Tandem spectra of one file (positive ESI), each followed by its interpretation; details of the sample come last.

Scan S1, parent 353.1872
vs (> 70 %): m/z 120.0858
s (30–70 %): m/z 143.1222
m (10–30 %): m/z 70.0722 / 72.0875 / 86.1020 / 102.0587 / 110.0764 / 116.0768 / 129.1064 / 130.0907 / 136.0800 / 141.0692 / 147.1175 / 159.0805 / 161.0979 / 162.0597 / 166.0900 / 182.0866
Tentative composition C21H25N2O3+. Much of the strong signal is not assigned to this ion. It comes off at 2.6 min.

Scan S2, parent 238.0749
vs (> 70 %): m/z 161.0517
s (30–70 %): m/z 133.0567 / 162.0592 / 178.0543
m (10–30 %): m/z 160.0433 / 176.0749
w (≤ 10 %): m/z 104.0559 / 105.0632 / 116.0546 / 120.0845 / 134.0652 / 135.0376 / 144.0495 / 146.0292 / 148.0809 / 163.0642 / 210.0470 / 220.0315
Losses from the precursor: C2H4O2 to 178.0543. Tentative formulas, best first: C8H16NO5S+ (score 0.68, explains 77%). Top candidate: [M+H]+ of C8H15NO5S. If C8H16NO5S+: main product ions: 178.0543 C6H12NO3S+, 176.0749 C7H14NO2S+, 162.0592 C6H12NO2S+, 160.0433 C6H10NO2S+, 148.0809 C6H14NOS+, 146.0292 C5H8NO2S+, 144.0495 C6H10NOS+, 134.0652 C5H12NOS+, 120.0845 C5H14NS+, 116.0546 C5H10NS+. It comes off at 2.6 min.

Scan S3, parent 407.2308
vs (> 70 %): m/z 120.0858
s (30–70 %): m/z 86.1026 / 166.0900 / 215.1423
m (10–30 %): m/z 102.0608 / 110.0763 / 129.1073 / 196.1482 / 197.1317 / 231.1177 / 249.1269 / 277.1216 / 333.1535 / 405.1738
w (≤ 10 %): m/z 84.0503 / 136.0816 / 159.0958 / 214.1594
Tentative composition C20H31N4O5+. It comes off at 3.5 min.

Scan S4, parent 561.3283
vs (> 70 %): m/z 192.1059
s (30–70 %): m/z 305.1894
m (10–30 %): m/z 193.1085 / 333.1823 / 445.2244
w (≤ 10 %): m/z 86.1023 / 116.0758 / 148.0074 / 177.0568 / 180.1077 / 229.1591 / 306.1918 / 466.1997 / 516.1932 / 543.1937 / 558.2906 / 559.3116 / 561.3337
Ion C29H45N4O7+, likely [M+H]+ of C29H44N4O7; structure open. It comes off at 4.7 min.

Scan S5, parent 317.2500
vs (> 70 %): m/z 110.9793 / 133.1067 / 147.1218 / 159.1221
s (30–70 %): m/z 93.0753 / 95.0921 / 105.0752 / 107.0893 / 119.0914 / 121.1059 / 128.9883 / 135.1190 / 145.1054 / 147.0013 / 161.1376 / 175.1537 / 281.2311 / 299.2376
Ion formula C21H33O2+; adduct and structure open. May be an in-source fragment. Much of the strong signal is not assigned to this ion. It comes off at 5.3 min.

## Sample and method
Sample origin: Mus musculus
Acquired on: impact
Sample metadata: latitude and longitude as deposited: 32.84 N, 117.26 W; time: day 90 post-infection; infection phase: post; treatment: uninfected control; material: feces; method: LC-MS C18 positive ESI, maXis Impact; health: healthy; extract: 50% methanol
Tags: Chagas, fecal, Trypanosoma cruzi
MassIVE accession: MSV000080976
